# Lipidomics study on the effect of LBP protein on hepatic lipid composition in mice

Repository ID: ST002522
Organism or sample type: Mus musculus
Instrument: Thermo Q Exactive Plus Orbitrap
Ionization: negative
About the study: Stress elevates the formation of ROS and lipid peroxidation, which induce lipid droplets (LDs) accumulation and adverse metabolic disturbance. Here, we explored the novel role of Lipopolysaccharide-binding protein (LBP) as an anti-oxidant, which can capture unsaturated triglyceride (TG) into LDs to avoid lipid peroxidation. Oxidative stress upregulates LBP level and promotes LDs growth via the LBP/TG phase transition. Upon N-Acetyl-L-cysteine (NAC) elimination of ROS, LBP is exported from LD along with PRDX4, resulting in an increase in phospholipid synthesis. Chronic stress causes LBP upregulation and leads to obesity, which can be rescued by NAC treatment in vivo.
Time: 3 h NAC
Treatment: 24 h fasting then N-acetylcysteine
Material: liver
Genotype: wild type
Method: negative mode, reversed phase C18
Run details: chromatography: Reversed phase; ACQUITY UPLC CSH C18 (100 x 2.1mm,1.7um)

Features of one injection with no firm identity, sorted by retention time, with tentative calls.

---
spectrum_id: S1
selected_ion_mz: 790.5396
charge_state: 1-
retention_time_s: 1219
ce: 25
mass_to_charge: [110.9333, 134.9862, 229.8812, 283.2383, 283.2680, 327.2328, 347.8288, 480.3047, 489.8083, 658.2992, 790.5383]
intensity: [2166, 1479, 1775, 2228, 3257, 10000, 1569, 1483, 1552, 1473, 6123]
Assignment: The ion is C45H77NO8P-. This scan alone may not settle the call.

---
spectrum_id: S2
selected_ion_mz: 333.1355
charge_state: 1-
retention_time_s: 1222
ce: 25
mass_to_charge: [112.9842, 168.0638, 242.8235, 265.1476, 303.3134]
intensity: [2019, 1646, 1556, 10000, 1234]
assignment: [null, null, null, "C12H25O4S- (CHNaO2 lost)", null]
Assignment: Ion formula probably C13H26NaO6S-. Another ion of the same compound would help confirm this.

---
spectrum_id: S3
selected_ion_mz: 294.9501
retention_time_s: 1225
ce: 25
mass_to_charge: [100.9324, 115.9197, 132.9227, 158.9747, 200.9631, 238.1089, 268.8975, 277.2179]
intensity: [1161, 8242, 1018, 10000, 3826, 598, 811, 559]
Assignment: Reads as inorganic or metal-containing ion.

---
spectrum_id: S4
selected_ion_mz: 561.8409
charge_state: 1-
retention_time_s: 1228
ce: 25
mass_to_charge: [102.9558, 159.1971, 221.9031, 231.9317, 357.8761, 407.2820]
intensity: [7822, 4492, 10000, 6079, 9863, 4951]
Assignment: Reads as inorganic or metal-containing ion.

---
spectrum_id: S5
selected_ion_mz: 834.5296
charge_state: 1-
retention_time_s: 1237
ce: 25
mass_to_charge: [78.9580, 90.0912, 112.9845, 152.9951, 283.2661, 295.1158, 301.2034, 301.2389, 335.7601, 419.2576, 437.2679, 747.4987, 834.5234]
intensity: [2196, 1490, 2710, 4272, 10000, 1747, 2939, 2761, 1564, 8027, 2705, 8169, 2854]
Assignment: The ion is C46H77NO10P-.

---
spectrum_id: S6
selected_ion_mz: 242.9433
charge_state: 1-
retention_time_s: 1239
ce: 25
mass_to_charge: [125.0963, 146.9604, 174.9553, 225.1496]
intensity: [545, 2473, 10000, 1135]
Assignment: Reads as inorganic or metal-containing ion. The spectrum may be mixed.

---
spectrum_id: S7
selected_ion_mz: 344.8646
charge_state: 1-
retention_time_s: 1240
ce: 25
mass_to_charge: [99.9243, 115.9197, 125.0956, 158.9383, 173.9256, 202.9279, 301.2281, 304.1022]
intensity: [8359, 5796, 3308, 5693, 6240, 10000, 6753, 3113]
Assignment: Reads as inorganic or metal-containing ion.

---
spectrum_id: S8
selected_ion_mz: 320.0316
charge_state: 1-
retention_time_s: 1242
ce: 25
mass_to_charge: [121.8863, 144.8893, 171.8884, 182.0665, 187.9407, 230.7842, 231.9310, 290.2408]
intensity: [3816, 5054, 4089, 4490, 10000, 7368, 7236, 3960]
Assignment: Reads as inorganic or metal-containing ion.

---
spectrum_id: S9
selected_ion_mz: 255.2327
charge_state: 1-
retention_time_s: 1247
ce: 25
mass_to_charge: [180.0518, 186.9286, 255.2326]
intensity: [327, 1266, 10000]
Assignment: Ion formula probably C16H31O2-. This scan alone may not settle the call. The spectrum may be mixed.

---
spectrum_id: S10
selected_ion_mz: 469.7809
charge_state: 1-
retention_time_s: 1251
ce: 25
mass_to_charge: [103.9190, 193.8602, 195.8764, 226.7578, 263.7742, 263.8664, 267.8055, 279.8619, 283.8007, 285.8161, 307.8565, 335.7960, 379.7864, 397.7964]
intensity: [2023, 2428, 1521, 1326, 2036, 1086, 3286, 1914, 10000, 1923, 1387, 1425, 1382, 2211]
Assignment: Reads as inorganic or metal-containing ion.

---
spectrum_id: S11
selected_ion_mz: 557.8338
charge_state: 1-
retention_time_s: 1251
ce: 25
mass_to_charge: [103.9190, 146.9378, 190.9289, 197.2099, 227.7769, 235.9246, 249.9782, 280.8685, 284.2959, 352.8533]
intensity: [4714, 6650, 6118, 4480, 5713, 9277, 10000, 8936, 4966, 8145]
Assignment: Reads as inorganic or metal-containing ion.

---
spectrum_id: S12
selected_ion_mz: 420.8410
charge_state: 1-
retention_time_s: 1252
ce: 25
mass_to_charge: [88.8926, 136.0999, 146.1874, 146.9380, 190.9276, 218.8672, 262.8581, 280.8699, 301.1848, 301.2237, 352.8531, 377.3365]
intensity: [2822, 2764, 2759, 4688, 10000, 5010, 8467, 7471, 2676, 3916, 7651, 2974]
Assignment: Reads as inorganic or metal-containing ion.

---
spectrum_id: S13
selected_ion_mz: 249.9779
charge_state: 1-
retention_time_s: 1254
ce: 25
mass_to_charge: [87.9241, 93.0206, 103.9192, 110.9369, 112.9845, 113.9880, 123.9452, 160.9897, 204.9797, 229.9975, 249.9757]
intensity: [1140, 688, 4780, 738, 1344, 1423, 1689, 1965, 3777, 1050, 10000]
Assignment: Reads as inorganic or metal-containing ion.

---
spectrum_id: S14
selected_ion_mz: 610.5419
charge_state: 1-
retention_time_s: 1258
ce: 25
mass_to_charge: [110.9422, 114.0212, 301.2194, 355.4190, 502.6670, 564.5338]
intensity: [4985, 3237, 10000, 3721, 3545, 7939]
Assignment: Ion formula probably C37H72NO5-.

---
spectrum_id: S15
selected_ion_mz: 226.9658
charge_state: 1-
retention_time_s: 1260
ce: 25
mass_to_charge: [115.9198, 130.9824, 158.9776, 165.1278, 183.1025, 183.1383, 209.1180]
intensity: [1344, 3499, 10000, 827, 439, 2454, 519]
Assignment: Reads as inorganic or metal-containing ion. The spectrum may be mixed.

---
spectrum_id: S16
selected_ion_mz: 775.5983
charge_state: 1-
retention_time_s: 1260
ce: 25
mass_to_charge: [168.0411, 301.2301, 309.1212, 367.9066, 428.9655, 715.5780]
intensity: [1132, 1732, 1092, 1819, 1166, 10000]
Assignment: Ion formula probably C42H84N2O8P-.

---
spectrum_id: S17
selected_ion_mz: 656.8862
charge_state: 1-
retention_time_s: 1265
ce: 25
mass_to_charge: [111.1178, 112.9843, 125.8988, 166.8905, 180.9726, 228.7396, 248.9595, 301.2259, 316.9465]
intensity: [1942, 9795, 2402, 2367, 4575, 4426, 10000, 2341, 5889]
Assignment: Reads as inorganic or metal-containing ion.

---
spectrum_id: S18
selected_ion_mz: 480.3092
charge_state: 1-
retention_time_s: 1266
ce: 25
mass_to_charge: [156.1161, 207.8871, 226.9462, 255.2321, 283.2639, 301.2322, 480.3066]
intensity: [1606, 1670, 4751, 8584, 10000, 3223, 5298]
assignment: [null, null, null, "C16H31O2-", "C18H35O2-", null, "C23H47NO7P- (precursor)"]
Assignment: Ion formula probably C23H47NO7P-. May be an in-source fragment.

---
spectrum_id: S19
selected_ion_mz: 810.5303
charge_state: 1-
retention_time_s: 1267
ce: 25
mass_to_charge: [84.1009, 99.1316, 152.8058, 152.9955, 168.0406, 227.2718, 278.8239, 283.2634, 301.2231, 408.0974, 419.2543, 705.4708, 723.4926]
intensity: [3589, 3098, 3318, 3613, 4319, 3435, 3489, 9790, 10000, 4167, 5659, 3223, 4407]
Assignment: Ion formula probably C44H77NO10P-.

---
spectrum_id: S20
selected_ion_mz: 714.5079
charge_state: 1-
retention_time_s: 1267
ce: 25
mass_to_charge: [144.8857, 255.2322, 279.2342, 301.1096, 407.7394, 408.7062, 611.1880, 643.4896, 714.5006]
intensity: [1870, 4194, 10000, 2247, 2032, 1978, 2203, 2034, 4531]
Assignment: Ion formula probably C39H73NO8P-.

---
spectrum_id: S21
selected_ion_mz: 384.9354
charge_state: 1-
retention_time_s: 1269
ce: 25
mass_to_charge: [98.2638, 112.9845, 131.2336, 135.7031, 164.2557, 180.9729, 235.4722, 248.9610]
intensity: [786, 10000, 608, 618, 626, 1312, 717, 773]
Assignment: Likely salt cluster ion: C6O6F9Na2-.

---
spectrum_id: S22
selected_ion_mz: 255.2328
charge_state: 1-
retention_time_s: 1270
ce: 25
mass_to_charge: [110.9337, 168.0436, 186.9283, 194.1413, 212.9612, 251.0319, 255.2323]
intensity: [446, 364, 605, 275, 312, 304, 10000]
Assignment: Ion formula probably C16H31O2-. May be an in-source fragment.

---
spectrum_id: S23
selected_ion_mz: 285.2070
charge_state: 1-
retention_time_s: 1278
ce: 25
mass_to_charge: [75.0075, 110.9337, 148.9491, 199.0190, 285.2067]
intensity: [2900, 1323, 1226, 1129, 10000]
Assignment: Ion formula probably C16H29O4-.

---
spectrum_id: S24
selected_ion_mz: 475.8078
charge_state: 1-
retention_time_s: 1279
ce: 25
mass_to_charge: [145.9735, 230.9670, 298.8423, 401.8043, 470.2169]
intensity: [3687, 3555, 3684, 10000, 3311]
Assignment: Reads as inorganic or metal-containing ion.

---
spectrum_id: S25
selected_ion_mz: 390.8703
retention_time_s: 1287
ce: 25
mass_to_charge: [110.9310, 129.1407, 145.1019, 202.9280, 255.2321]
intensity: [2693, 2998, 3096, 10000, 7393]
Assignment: Reads as inorganic or metal-containing ion. This scan alone may not settle the call.

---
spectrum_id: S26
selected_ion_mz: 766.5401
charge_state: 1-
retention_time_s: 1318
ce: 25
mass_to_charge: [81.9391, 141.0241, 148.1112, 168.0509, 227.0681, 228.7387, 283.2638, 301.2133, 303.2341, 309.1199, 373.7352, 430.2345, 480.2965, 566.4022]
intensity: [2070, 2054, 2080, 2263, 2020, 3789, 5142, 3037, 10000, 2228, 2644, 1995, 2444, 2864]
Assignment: The ion is C43H77NO8P-.

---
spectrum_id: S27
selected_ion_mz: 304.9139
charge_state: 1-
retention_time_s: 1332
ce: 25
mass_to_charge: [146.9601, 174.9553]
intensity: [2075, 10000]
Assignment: Reads as inorganic or metal-containing ion.

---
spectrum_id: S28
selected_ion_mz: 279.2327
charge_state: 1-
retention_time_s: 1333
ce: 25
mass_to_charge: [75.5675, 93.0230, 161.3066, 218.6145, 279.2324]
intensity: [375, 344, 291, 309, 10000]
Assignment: Ion formula probably C18H31O2-. This scan alone may not settle the call.

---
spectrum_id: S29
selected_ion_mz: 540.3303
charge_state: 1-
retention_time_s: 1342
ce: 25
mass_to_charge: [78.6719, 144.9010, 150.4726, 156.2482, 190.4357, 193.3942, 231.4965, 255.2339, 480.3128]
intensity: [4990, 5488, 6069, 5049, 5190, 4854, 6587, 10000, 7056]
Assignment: Ion formula probably C25H51NO9P-. Some main peaks are unassigned, so the spectrum may be mixed.
